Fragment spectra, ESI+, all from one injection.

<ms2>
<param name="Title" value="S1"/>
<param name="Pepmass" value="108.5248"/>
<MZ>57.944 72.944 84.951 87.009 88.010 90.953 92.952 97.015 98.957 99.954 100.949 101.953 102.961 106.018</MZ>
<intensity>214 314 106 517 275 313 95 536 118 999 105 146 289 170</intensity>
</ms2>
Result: Likely inorganic or metal-containing ion. tR 12.4 min.

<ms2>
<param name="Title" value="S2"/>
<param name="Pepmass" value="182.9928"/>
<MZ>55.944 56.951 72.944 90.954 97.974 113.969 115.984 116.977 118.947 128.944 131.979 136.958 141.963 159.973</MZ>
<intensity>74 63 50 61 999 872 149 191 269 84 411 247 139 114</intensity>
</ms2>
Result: Likely inorganic or metal-containing ion. tR 12.5 min.

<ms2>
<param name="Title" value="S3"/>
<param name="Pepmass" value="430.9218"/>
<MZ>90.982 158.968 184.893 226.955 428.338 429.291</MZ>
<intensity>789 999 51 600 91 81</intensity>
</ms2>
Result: Likely inorganic or metal-containing ion. This scan alone may not settle the call. tR 12.2 min.

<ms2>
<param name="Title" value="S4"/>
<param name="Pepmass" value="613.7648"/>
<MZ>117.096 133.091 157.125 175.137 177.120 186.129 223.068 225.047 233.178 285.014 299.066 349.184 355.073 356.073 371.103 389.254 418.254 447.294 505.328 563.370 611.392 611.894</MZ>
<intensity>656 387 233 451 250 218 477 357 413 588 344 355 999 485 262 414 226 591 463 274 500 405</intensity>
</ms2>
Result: Low-mass fragments fit 157.125 C9H17O2+. tR 9.1 min.

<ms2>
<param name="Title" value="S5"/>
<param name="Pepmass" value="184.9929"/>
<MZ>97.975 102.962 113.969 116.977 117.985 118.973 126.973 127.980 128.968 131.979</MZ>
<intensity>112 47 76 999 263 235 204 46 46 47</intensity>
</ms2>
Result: Likely inorganic or metal-containing ion. tR 12.4 min.

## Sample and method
Species: Mus musculus
Acquired on: impact
Method: LC-MS C18 positive ESI, maXis Impact
Treatment: uninfected control
Infection phase: post
Extract: 50% methanol
Material: feces
Latitude and longitude as deposited: 32.84 N, 117.26 W
Health: healthy
Time: day 49 post-infection
MassIVE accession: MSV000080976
